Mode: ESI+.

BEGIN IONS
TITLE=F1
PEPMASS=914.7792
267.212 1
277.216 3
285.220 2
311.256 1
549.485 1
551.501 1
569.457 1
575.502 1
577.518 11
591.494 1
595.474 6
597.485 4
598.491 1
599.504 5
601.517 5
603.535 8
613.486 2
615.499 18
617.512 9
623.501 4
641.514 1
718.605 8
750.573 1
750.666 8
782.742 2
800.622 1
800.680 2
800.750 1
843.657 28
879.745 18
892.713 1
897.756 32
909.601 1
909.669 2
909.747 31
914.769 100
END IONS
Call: Best ion formula, uncertain: C57H104NO7+. tR 565 s.
Peak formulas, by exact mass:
- 914.769: C57H104NO7+ (precursor)
- 897.756: C57H101O7+ loss of NH3
- 879.745: C57H99O6+ loss of H2O + NH3
- 800.680: C50H90NO6+
- 782.742: C52H96NO3+
- 750.666: C54H86O+•
- 718.605: C45H82O6+•
- 617.512: C39H69O5+
- 615.499: C39H67O5+
- 613.486: C39H65O5+
- 603.535: C39H71O4+
- 601.517: C39H69O4+
- 599.504: C39H67O4+
- 597.485: C39H65O4+
- 577.518: C37H69O4+
- 569.457: C37H61O4+
- 285.220: C20H29O+
- 277.216: C18H29O2+

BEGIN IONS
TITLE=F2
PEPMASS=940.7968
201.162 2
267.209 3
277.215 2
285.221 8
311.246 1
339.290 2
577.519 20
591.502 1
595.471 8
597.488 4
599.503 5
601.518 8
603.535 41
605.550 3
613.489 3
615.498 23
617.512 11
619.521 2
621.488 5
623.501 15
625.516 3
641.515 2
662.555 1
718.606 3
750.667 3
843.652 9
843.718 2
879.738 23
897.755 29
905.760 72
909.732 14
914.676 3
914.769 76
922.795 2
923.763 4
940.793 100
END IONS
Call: Best ion formula, uncertain: C59H106NO7+. This spectrum alone may not be enough to confirm it. tR 566 s.
Peak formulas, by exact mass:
- 940.793: C59H106NO7+ (precursor)
- 923.763: C59H103O7+ loss of NH3
- 905.760: C59H101O6+ loss of H2O + NH3
- 897.755: C57H101O7+ loss of C2H5N
- 879.738: C57H99O6+ loss of C2H7NO
- 625.516: C41H69O4+
- 623.501: C41H67O4+
- 617.512: C39H69O5+
- 615.498: C39H67O5+
- 603.535: C39H71O4+
- 601.518: C39H69O4+
- 599.503: C39H67O4+
- 597.488: C39H65O4+
- 595.471: C39H63O4+
- 577.519: C37H69O4+
- 285.221: C20H29O+

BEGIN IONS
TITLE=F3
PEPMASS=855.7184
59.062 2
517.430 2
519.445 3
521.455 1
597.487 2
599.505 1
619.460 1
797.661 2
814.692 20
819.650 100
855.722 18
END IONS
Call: Best ion formula, uncertain: C53H95N2O6+. This ion alone may not settle the call. Some main peaks are unassigned, so the spectrum may be mixed. tR 568 s.

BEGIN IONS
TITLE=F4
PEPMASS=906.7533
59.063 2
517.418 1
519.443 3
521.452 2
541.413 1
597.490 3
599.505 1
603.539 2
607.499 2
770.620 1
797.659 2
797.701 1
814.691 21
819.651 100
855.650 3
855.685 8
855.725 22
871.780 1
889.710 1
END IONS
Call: Best ion formula, uncertain: C58H100NO6+. tR 568 s.
Peak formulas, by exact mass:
- 819.651: C53H87O6+ loss of C5H13N
- 814.691: C51H92NO6+ loss of C7H8

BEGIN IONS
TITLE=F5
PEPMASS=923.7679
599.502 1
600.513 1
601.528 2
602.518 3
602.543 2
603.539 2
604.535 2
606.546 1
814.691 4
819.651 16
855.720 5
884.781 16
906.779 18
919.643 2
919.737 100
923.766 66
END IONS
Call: Ion formula C57H104NaO7+; adduct and structure open. This ion alone may not settle the call. Some main peaks are unassigned, so the spectrum may be mixed. tR 568 s.

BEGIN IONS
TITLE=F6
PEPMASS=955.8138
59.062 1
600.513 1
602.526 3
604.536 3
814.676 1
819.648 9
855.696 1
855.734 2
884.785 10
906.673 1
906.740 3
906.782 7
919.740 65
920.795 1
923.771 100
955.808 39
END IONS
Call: Best ion formula, uncertain: C59H107N2O7+. This ion alone may not settle the call. tR 568 s.

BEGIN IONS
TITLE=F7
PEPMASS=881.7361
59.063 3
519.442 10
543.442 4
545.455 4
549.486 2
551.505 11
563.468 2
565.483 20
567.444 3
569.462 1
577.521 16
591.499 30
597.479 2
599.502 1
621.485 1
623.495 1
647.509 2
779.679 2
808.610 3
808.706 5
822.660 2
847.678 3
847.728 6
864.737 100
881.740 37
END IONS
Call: Ion formula C55H97N2O6+; adduct and structure open. This ion alone may not settle the call. tR 570 s.

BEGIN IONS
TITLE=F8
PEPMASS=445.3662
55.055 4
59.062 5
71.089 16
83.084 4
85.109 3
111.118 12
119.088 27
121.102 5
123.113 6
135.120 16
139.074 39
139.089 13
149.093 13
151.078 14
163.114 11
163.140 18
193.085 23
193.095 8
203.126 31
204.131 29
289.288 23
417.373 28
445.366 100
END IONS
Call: Best ion formula, uncertain: C29H49O3+. This spectrum alone may not be enough to confirm it. tR 572 s.

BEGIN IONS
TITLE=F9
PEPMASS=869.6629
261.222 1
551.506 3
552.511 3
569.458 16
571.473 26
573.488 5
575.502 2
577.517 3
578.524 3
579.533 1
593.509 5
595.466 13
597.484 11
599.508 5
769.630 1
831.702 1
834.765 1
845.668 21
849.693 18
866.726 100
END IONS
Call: Ion formula C55H90NaO6+; adduct and structure open. This ion alone may not settle the call. tR 572 s.

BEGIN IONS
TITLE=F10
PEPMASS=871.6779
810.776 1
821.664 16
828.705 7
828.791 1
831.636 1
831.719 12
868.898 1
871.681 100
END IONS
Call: Best ion formula, uncertain: C55H92NaO6+. This ion alone may not settle the call. tR 578 s.

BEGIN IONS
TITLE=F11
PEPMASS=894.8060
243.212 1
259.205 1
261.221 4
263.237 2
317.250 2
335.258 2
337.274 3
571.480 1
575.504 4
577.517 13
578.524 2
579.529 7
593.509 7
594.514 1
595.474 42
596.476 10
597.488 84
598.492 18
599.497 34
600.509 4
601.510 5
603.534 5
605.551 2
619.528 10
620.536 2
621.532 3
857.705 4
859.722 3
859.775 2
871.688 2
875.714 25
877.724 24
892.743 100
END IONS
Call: Best ion formula, uncertain: C55H106NO7+. The selected precursor is its M+2 isotope peak. tR 578 s.

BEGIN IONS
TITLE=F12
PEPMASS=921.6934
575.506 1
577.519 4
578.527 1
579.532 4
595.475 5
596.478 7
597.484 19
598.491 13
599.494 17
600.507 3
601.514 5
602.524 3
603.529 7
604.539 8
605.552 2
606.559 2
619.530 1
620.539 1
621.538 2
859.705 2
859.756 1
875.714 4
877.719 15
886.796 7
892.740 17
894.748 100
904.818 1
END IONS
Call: Ion formula C59H94NaO6+; adduct and structure open. This ion alone may not settle the call. tR 578 s.

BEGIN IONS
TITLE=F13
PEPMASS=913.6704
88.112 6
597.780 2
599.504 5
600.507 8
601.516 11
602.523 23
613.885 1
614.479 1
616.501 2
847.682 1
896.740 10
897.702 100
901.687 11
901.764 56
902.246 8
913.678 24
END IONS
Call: Ion formula C57H94KO6+; adduct and structure open. This ion alone may not settle the call. tR 581 s.

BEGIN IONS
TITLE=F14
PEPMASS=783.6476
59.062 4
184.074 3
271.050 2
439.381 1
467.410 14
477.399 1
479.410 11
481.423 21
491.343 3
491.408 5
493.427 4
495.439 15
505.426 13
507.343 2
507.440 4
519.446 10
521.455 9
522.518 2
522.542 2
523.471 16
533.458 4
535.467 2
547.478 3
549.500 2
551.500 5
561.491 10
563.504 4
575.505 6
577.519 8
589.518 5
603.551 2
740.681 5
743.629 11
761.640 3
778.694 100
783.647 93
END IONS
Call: Ion formula C48H88NaO6+; adduct and structure open. This ion alone may not settle the call. tR 582 s.

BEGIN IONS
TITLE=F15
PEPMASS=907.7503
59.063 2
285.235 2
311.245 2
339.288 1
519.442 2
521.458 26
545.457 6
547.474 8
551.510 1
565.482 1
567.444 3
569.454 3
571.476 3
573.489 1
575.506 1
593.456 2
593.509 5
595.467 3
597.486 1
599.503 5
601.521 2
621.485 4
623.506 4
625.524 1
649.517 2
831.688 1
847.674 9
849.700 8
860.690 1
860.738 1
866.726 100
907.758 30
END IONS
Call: Best ion formula, uncertain: C57H99N2O6+. This ion alone may not settle the call. tR 583 s.
Peak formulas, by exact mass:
- 907.758: C57H99N2O6+ (precursor)
- 866.726: C55H96NO6+ loss of C2H3N
- 849.700: C55H93O6+ loss of C2H6N2
- 847.674: C55H91O6+ loss of C2H8N2
- 623.506: C41H67O4+
- 599.503: C39H67O4+
- 593.509: C37H69O5+
- 545.457: C35H61O4+
- 521.458: C33H61O4+

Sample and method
Run type: pooled QC
Method: QTOF positive mode
Data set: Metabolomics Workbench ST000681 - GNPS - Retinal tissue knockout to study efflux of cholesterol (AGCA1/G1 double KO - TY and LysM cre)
Keywords: Metabolomics Workbench, ST000681, MS analysis
MassIVE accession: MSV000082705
